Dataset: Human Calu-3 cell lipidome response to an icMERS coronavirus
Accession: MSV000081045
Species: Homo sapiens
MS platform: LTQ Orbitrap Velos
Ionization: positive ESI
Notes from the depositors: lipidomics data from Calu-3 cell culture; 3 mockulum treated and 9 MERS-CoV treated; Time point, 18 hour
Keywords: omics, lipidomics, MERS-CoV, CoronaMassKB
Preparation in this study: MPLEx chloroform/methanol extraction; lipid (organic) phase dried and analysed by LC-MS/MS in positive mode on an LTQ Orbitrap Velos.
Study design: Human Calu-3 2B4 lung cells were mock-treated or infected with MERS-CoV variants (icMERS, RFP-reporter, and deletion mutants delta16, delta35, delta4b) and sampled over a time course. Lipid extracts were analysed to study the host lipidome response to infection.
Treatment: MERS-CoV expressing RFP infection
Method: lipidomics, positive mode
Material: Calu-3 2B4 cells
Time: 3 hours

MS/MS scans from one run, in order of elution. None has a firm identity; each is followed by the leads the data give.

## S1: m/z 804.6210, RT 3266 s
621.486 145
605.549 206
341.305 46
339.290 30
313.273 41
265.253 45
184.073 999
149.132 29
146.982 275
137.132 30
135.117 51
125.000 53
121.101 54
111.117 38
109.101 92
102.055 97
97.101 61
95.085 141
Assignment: Small ions: 135.117 C10H15+, 121.101 C9H13+, 109.101 C8H13+, 102.055 C4H8NO2+, 97.101 C7H13+, 95.085 C7H11+.

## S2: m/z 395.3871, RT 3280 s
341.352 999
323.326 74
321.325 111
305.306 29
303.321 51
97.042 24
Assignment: Best ion formula, uncertain: C26H51O2+. This scan alone may not settle the call.

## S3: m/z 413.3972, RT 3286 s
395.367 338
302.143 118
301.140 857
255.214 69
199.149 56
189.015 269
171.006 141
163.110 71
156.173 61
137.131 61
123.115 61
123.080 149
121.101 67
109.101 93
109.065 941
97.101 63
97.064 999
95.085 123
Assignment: Small ions: 123.080 C8H11O+, 121.101 C9H13+, 109.101 C8H13+, 109.065 C7H9O+, 97.101 C7H13+, 97.064 C6H9O+, 95.085 C7H11+.

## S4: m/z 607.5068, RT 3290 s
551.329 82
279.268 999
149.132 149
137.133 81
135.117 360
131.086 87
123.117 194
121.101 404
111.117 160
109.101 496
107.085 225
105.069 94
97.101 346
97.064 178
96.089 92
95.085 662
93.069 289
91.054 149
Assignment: Best ion formula, uncertain: C41H67O3+.
Peak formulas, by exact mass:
91.054: C7H7+
93.069: C7H9+
95.085: C7H11+
97.064: C6H9O+
97.101: C7H13+
105.069: C8H9+
107.085: C8H11+
109.101: C8H13+
111.117: C8H15+
121.101: C9H13+
123.117: C9H15+
131.086: C10H11+
135.117: C10H15+
137.133: C10H17+
149.132: C11H17+
279.268: C19H35O+

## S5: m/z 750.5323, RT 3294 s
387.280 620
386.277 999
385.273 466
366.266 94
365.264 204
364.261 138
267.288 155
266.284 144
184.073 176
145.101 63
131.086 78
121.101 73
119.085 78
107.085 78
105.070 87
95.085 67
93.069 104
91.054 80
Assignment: Small ions: 145.101 C11H13+, 131.086 C10H11+, 121.101 C9H13+, 119.085 C9H11+, 107.085 C8H11+, 105.070 C8H9+, 95.085 C7H11+, 93.069 C7H9+, 91.054 C7H7+.

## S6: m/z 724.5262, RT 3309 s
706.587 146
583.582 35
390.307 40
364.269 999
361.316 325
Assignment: Best ion formula, uncertain: C41H75NO7P+. This scan alone may not settle the call.

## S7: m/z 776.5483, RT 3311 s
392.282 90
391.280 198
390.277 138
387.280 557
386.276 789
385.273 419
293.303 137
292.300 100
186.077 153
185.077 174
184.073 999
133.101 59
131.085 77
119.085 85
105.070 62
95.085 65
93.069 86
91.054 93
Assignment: Best ion formula, uncertain: C45H77NO7P+. The selected precursor is its M+2 isotope peak.

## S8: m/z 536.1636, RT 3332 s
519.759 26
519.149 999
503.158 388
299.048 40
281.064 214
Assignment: Likely siloxane background ion. This scan alone may not settle the call.

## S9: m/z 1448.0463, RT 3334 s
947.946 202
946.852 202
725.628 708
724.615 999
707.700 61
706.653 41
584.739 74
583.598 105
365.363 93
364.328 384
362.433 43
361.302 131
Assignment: Best ion formula, uncertain: C82H149N2O14P2+. This ion alone may not settle the call. Much of the strong signal is not assigned to this ion.

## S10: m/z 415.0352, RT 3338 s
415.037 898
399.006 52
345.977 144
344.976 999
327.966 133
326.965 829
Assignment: Likely inorganic or metal-containing ion.

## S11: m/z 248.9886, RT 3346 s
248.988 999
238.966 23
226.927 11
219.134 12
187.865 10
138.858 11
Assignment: Likely inorganic or metal-containing ion.

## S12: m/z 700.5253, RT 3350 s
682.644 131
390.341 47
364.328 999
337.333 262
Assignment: The ion is C39H75NO7P+. This scan alone may not settle the call.

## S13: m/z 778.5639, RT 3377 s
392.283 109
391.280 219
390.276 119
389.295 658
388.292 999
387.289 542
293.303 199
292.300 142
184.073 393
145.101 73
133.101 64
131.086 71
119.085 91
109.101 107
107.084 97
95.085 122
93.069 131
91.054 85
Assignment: Best ion formula, uncertain: C45H79NO7P+. The selected precursor is its M+2 isotope peak.

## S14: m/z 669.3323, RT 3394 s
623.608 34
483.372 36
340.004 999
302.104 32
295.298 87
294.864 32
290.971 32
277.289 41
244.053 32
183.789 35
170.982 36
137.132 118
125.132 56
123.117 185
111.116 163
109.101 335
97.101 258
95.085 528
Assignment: Small ions: 137.132 C10H17+, 125.132 C9H17+, 123.117 C9H15+, 111.116 C8H15+, 109.101 C8H13+, 97.101 C7H13+, 95.085 C7H11+.

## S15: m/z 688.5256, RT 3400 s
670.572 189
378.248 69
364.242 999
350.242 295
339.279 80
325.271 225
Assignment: The ion is C38H75NO7P+. This scan alone may not settle the call.

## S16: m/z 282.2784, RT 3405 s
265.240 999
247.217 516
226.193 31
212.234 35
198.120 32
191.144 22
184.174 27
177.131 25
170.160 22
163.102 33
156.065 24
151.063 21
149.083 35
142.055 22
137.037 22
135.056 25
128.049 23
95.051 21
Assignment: The ion is C18H36NO+. This scan alone may not settle the call.

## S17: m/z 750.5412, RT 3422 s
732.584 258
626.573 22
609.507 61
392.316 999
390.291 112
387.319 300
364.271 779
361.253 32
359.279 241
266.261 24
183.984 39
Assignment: Best ion formula, uncertain: C43H77NO7P+. This scan alone may not settle the call.

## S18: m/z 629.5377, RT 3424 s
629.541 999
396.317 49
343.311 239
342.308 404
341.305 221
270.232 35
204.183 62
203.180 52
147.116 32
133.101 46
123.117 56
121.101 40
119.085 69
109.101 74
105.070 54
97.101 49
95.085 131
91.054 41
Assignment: Small ions: 147.116 C11H15+, 133.101 C10H13+, 123.117 C9H15+, 121.101 C9H13+, 119.085 C9H11+, 109.101 C8H13+, 105.070 C8H9+, 97.101 C7H13+, 95.085 C7H11+, 91.054 C7H7+.

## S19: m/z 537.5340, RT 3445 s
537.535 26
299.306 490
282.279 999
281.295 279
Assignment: [M+H]+ of C34H68N2O2; probably N-[2-(hexadecanoylamino)ethyl]hexadecanamide, CCCCCCCCCCCCCCCC(=O)NCCNC(=O)CCCCCCCCCCCCCCC or a near isomer.
Structure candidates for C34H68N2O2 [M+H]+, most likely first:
N-[2-(hexadecanoylamino)ethyl]hexadecanamide, CCCCCCCCCCCCCCCC(=O)NCCNC(=O)CCCCCCCCCCCCCCC: 0.73
2-hexyl-N-[2-(2-hexyldecanoylamino)ethyl]decanamide, CCCCCCCCC(CCCCCC)C(=O)NCCNC(=O)C(CCCCCC)CCCCCCCC: 0.04
other: 0.23
Peak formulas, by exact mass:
281.295: C18H37N2+
282.279: C18H36NO+
299.306: C18H39N2O+
537.535: C34H69N2O2+ precursor

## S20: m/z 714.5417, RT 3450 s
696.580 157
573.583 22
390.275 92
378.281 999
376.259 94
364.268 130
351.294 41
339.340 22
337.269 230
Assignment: Best ion formula, uncertain: C40H77NO7P+.

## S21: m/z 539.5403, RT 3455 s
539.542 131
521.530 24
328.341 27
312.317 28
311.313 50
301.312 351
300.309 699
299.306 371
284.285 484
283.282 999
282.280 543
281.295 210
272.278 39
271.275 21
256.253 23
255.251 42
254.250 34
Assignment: Best ion formula, uncertain: C34H69N2O2+. The selected precursor is its M+2 isotope peak.

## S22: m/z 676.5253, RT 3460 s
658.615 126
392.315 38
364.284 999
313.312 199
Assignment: A weak lead: PC O-29:1, C37H74NO7P, [M+H]+. This scan alone may not settle the call.
Peak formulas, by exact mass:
364.284: C22H38NO3+

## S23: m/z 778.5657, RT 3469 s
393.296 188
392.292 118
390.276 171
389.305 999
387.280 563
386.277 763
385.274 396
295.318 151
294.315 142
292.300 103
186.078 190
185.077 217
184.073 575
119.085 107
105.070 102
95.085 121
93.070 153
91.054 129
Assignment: Best ion formula, uncertain: C45H79NO7P+. The selected precursor is its M+2 isotope peak.

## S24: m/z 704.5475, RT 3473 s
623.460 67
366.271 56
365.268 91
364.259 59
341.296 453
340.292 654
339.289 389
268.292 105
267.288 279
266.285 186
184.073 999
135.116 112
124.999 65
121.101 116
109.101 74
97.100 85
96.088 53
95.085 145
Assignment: Likely the lipid PE O-34:2 (C39H76NO7P, [M+H]+). The selected precursor is its M+2 isotope peak.

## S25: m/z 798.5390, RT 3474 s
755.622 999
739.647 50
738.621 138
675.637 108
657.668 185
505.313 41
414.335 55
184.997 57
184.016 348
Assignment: Best ion formula, uncertain: C45H78NNaO7P+. This scan alone may not settle the call. Much of the strong signal is not assigned to this ion.
